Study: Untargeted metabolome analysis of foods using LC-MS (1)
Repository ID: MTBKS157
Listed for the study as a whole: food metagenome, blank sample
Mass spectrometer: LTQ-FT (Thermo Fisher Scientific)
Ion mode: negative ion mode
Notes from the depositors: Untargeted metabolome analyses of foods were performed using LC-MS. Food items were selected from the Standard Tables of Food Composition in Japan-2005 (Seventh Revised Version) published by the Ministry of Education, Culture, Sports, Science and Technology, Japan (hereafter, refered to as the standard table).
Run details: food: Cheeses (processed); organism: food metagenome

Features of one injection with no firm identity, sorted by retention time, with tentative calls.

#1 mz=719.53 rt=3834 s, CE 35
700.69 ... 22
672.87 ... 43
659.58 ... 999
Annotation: Best ion formula, uncertain: C38H76N2O8P-.

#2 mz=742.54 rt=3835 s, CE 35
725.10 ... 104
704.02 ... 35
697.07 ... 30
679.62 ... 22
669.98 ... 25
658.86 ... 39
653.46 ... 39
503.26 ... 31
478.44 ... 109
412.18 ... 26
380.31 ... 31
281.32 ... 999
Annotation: Best ion formula, uncertain: C41H77NO8P-. A better scan would help confirm this. (p = 0.69)

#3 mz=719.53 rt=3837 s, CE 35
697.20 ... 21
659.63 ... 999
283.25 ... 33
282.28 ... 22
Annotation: Best ion formula, uncertain: C38H76N2O8P-.

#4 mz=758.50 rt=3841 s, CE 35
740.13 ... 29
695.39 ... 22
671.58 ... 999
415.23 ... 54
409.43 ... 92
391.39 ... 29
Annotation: Best ion formula, uncertain: C40H73NO10P-. A better scan would help confirm this.

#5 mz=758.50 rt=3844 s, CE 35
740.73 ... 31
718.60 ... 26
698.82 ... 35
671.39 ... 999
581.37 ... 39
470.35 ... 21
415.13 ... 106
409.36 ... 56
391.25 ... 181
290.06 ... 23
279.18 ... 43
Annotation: Best ion formula, uncertain: C40H73NO10P-. A better scan would help confirm this. (p = 0.73)

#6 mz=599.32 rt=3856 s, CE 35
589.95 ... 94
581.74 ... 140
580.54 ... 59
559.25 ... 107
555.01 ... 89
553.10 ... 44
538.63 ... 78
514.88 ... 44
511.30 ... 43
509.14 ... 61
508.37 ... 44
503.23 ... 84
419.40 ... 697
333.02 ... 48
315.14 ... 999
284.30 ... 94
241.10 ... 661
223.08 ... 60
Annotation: Probably LPI 18:0, C27H53O12P, as [M-H]-. A better scan would help confirm this. (p = 0.78)

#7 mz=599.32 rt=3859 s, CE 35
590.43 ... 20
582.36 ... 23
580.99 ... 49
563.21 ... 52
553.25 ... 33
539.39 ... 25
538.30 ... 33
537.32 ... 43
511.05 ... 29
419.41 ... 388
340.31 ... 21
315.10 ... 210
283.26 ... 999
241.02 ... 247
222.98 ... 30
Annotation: Probably LPI 18:0, C27H53O12P, as [M-H]-. (p = 0.83)

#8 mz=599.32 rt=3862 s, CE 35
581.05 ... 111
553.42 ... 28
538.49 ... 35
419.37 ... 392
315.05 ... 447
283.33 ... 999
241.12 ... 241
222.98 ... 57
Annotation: Best ion formula, uncertain: C27H52O12P-. A better scan would help confirm this.

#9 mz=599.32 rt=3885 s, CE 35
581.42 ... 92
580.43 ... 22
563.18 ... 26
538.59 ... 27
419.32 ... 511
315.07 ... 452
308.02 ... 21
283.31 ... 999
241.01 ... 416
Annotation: Best ion formula, uncertain: C27H52O12P-. A better scan would help confirm this.

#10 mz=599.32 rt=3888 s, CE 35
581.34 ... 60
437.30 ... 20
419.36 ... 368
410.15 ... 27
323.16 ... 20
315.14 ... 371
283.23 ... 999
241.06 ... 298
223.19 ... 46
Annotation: Best ion formula, uncertain: C27H52O12P-. A better scan would help confirm this. (p = 0.73)

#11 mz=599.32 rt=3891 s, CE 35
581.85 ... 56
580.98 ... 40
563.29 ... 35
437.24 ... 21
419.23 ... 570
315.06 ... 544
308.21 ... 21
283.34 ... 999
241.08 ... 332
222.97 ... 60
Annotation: Best ion formula, uncertain: C27H52O12P-. A better scan would help confirm this.

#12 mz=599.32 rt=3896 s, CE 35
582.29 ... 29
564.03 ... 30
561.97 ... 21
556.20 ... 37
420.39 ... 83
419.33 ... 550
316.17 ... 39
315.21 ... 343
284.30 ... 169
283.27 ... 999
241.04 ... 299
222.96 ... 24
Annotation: Tentatively the lipid LPI 18:0 (C27H53O12P, [M-H]-). A better scan would help confirm this. (p = 0.53)

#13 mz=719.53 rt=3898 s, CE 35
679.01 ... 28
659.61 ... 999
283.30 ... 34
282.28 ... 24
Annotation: Best ion formula, uncertain: C38H76N2O8P-.

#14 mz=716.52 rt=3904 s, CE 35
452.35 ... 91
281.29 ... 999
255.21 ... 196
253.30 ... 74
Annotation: Best ion formula, uncertain: C39H75NO8P-. A better scan would help confirm this.

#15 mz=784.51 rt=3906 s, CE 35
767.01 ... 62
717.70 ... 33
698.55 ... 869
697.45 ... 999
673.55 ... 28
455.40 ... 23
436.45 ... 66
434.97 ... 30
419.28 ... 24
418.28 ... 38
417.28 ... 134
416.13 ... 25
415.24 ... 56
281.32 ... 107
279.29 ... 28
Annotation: Tentatively the lipid PE 34:1 (C39H76NO8P, [M-H+HCOONa]-). Another ion of the same compound would help confirm this. (p = 0.53)

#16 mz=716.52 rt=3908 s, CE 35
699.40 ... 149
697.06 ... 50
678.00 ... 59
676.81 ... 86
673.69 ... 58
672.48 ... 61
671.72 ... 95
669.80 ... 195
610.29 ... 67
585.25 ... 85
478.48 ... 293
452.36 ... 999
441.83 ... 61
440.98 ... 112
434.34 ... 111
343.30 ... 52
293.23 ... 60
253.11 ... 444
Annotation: Tentatively the lipid PE 34:1 (C39H76NO8P, [M-H]-). A better scan would help confirm this. (p = 0.69)

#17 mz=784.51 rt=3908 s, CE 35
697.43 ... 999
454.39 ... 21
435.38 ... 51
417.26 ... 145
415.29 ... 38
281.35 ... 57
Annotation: Tentatively the lipid PE 34:1 (C39H76NO8P, [M-H+HCOONa]-). Another ion of the same compound would help confirm this. (p = 0.56)

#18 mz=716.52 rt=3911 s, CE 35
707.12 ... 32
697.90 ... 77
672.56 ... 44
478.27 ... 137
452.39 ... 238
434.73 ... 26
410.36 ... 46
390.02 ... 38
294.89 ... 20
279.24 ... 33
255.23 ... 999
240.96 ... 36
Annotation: Probably PE 34:1, C39H76NO8P, as [M-H]-. (p = 0.74)

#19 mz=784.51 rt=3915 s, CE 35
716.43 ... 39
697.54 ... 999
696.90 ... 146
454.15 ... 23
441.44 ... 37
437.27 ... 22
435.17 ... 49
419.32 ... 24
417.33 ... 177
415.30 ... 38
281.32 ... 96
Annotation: Tentatively the lipid PE 34:1 (C39H76NO8P, [M-H+HCOONa]-). Another ion of the same compound would help confirm this. (p = 0.56)

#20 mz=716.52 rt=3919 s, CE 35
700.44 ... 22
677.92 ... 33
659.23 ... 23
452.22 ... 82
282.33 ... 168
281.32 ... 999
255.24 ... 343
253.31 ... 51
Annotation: Tentatively the lipid PE 34:1 (C39H76NO8P, [M-H]-). A better scan would help confirm this. (p = 0.69)

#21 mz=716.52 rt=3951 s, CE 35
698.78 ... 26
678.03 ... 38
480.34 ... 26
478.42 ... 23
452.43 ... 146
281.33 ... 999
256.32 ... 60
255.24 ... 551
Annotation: Best ion formula, uncertain: C39H75NO8P-.

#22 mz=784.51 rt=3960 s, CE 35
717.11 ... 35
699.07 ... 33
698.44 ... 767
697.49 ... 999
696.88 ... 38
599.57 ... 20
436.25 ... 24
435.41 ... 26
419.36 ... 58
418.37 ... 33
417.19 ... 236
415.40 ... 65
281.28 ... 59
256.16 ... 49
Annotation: Best ion formula, uncertain: C42H75NO10P-. (p = 0.53)

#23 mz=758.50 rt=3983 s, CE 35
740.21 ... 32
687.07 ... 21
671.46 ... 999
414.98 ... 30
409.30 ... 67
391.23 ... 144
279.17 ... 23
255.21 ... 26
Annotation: Tentatively the lipid PS 34:2 (C40H74NO10P, [M-H]-). (p = 0.51)

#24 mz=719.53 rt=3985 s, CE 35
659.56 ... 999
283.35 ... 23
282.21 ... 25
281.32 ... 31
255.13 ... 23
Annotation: Best ion formula, uncertain: C38H76N2O8P-.

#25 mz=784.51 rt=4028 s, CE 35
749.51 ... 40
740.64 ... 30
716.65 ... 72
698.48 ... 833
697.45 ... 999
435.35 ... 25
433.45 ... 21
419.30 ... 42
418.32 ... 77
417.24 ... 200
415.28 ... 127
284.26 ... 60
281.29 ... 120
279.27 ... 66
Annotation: Best ion formula, uncertain: C42H75NO10P-. Likely class: Glycerophospholipids. (p = 0.57)
